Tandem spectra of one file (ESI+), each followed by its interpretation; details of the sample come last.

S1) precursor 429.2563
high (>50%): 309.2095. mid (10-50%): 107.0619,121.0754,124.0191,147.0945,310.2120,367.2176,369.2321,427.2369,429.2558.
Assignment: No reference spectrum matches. No formula scored well. tR 6.2 min.

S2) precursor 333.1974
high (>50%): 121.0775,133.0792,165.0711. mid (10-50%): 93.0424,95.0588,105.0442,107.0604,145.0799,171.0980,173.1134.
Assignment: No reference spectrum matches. No formula scored well. By mass alone: 107.0604 C6H7N2+, 105.0442 C6H5N2+. tR 5.5 min.

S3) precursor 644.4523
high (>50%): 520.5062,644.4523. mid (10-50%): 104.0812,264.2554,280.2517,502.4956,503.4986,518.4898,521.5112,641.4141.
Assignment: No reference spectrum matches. No formula scored well. By mass alone: 104.0812 C3H10N3O+. tR 7.0 min.

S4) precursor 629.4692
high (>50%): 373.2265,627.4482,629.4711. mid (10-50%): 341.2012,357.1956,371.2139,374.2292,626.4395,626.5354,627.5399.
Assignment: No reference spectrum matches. No formula scored well. tR 9.8 min.

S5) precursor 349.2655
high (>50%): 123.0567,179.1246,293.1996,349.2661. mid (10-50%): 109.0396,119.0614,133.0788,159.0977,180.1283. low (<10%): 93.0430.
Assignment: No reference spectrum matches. No formula scored well. By mass alone: 109.0396 C5H5N2O+. tR 6.3 min.

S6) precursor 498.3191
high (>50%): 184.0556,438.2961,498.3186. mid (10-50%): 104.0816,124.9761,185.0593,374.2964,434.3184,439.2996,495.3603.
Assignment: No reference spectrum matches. No formula scored well. Mass differences fit C2H4O2 to 438.2961. By mass alone: 104.0816 C3H10N3O+. tR 5.9 min.

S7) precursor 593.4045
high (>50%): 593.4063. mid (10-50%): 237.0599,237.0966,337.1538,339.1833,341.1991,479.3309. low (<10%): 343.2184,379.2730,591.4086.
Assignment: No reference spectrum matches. No formula scored well. tR 9.8 min.

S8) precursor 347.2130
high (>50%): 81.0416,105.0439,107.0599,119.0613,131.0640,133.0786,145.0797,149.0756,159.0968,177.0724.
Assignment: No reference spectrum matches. No formula scored well. By mass alone: 107.0599 C6H7N2+. tR 5.3 min.

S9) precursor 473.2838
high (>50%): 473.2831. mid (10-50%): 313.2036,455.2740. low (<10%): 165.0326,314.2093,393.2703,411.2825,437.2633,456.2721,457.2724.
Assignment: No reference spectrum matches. Ranked ion formulas (unconfirmed): C27H41N2O3S+ (59% of fragment height). tR 6.2 min.

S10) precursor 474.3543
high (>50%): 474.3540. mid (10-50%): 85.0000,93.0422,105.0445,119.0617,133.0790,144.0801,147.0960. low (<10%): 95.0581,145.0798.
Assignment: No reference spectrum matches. No formula scored well. By mass alone: 105.0445 C6H5N2+. tR 6.0 min.

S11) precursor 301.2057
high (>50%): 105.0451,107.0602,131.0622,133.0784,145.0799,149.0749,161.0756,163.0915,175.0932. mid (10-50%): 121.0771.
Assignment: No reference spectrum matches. No formula scored well. tR 7.7 min.

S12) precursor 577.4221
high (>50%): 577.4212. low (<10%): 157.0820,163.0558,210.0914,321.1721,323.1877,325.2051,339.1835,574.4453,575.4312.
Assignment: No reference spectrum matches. No formula scored well. tR 10.5 min.

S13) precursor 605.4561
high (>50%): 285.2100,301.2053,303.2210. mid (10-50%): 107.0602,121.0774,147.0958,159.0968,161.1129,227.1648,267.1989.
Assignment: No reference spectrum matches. No formula scored well. By mass alone: 107.0602 C6H7N2+. tR 5.6 min.

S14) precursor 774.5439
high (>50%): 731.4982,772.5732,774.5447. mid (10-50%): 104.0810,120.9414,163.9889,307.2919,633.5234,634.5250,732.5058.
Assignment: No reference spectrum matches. No formula scored well. Mass differences fit C2H8NO4P to 633.5234. tR 11.6 min.

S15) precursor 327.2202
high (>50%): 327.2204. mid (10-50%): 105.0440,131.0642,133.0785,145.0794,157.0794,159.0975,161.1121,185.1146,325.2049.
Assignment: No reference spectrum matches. No formula scored well. tR 6.2 min.

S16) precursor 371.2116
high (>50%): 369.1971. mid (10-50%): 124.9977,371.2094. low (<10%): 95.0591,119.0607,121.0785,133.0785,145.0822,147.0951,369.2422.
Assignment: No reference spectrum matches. No formula scored well. By mass alone: 119.0607 C7H7N2+. tR 5.9 min.

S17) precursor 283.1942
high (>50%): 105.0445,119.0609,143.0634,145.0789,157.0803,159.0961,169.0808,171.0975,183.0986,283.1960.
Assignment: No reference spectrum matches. No formula scored well. By mass alone: 119.0609 C7H7N2+. tR 5.4 min.

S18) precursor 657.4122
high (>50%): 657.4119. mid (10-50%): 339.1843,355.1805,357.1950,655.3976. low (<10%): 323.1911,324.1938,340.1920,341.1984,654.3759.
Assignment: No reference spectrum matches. Ranked ion formulas (unconfirmed): C37H57N2O8+ (76% of fragment height). The first would be C37H56N2O8 as [M+H]+. Assuming C37H57N2O8+: fragments: 357.1950 C24H25N2O+, 355.1805 C24H23N2O+, 340.1920 C21H26NO3+, 339.1843 C24H23N2+. tR 7.0 min.

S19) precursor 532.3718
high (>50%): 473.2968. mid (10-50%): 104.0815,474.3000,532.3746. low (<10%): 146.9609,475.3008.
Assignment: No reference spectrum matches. No formula scored well. Mass differences fit C3H9N to 473.2968. By mass alone: 104.0815 C3H10N3O+. tR 6.4 min.

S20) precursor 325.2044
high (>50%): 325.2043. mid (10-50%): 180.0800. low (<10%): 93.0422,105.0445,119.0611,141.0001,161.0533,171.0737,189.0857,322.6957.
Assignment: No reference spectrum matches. No formula scored well. By mass alone: 105.0445 C6H5N2+. tR 5.6 min.

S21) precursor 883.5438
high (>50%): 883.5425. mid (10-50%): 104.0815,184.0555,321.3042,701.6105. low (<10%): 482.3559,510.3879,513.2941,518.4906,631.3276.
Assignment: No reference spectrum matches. No formula scored well. By mass alone: 104.0815 C3H10N3O+. tR 8.6 min.

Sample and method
Sample origin: Sarcophyton trocheliophorum
Instrument: maXis
Preparation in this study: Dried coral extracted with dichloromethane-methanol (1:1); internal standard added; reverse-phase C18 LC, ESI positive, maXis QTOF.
Material: soft coral tissue, dried
Latitude and longitude as deposited: 7.18 N, 134.36 E
Method: C18 reverse phase, ESI positive, maXis
Extract: dichloromethane-methanol (1:1)
Project: Sarcophyton coral samples from Palau
